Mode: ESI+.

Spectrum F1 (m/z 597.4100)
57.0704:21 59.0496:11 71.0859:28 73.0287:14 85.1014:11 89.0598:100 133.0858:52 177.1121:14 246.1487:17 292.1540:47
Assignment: By mass alone: 89.0598 C4H9O2+, 85.1014 C6H13+, 73.0287 C3H5O2+, 71.0859 C5H11+, 59.0496 C3H7O+, 57.0704 C4H9+. Often a marker: 89.0598 (polyethylene glycol unit); isomers are possible. Formula candidates: C32H57N2O8+ (85% of fragment height). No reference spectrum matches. RT = 317 s

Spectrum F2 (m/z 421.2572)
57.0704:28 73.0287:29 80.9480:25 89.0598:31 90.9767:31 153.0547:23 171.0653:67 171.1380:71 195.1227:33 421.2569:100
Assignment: By mass alone: 89.0598 C4H9O2+, 73.0287 C3H5O2+, 57.0704 C4H9+. Often a marker: 89.0598 (polyethylene glycol unit); isomers are possible. Formula candidates: C24H37O6+ (71% of fragment height). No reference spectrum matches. RT = 307 s

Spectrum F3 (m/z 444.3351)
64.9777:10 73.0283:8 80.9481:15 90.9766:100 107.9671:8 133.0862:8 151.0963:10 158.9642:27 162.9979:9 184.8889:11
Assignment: By mass alone: 133.0862 C6H13O3+, 73.0283 C3H5O2+. No formula scored well. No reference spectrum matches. RT = 308 s

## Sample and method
Acquired on: Q Exactive
Study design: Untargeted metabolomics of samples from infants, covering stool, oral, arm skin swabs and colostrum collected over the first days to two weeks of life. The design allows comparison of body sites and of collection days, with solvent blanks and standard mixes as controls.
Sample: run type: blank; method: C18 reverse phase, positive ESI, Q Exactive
